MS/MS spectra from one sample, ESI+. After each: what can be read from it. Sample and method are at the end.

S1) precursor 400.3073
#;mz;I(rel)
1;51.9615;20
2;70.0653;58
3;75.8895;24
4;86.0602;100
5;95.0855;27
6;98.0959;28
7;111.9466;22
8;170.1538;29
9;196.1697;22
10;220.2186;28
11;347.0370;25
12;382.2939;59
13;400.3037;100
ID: Low-mass fragments fit 170.1538 C10H20NO+, 98.0959 C6H12N+, 95.0855 C7H11+, 86.0602 C4H8NO+, 70.0653 C4H8N+. Formula: undetermined. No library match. Retention 4.6 min.

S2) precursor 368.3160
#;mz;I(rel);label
1;57.0760;3;
2;70.0654;37;C4H8N+
3;121.1009;5;C9H13+
4;194.8059;3;
5;288.7136;4;
6;307.6763;3;
7;308.2597;4;
8;328.3284;4;
9;336.2729;9;
10;346.9933;4;
11;368.3157;100;precursor
ID: Tentative composition C22H42NO3+. Confidence 0.72. Retention 5.0 min.
Ranked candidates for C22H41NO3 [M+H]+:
0.09 nonyl 1-octanoylpyrrolidine-2-carboxylate, CCCCCCCCCOC(=O)C1CCCN1C(=O)CCCCCCC
0.04 dodecyl 1-pentanoylpyrrolidine-2-carboxylate, CCCCCCCCCCCCOC(=O)C1CCCN1C(=O)CCCC
0.87 something else

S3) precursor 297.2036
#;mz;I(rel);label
1;62.0806;6;
2;69.0701;10;C5H9+
3;81.0701;21;C6H9+
4;83.0857;11;C6H11+
5;95.0855;20;C7H11+
6;109.1011;16;C8H13+
7;121.1015;15;C9H13+
8;135.1166;10;C10H15+
9;144.0721;8;
10;146.0577;7;
11;149.1325;8;C11H17+
12;232.9285;8;
13;279.2314;11;
14;297.2035;100;precursor
ID: Tentative composition C15H30NaO4+. This ion alone may not settle the call. Confidence 0.55. Retention 5.3 min.

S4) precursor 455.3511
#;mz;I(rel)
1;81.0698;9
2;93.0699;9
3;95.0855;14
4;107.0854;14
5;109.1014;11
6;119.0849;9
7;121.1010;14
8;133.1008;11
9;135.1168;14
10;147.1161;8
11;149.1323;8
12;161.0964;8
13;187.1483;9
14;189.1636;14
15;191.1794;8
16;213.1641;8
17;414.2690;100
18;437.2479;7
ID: The ion is C30H47O3+. Retention 5.4 min.

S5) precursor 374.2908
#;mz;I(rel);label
1;60.0449;5;C2H6NO+
2;67.0545;8;C5H7+
3;69.0701;10;C5H9+
4;72.0446;40;C3H6NO+
5;74.0602;8;C3H8NO+
6;76.0395;10;C2H6NO2+
7;81.0699;11;C6H9+
8;83.0854;5;C6H11+
9;88.0394;16;C3H6NO2+
10;95.0855;12;C7H11+
11;97.1008;6;C7H13+
12;109.1011;10;C8H13+
13;118.0497;100;C4H8NO3+
14;147.1167;5;C11H15+
15;235.2051;5;
16;338.2676;7;
17;356.2686;24;
18;374.2890;34;precursor
ID: Tentative composition C20H40NO5+. A better scan would help confirm this. Confidence 0.59. Retention 5.6 min.

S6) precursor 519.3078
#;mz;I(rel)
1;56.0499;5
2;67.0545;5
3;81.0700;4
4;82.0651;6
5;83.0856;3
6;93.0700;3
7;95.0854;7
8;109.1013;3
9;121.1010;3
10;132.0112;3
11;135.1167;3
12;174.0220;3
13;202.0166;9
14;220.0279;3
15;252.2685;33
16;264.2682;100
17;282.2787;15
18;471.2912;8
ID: Tentative composition C33H43O5+. A better scan would help confirm this. Some main peaks are unassigned, so the spectrum may be mixed. Retention 5.8 min.

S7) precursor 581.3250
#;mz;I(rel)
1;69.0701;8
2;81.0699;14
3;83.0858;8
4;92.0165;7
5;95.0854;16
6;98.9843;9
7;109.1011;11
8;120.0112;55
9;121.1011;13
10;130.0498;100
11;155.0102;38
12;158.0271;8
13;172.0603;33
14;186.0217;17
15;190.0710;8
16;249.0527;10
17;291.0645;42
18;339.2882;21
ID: Low-mass fragments fit 172.0603 C7H10NO4+, 130.0498 C5H8NO3+, 121.1011 C9H13+, 109.1011 C8H13+, 95.0854 C7H11+, 83.0858 C6H11+, 81.0699 C6H9+, 69.0701 C5H9+. Formula: undetermined. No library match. Retention 6.2 min.

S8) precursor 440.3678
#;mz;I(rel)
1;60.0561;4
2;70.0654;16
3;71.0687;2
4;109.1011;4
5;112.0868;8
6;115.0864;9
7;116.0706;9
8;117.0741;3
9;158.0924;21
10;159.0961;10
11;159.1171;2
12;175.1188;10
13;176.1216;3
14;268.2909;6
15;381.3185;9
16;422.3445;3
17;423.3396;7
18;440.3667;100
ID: Tentative composition C24H47N4O3+. What was isolated is the M+1 isotope of that ion. Confidence 0.58. Retention 6.4 min.

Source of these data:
Source given for the study: environmental samples
Acquired on: Q Exactive
Sample: method: C18 reversed-phase, positive mode, Q Exactive DDA
Dataset: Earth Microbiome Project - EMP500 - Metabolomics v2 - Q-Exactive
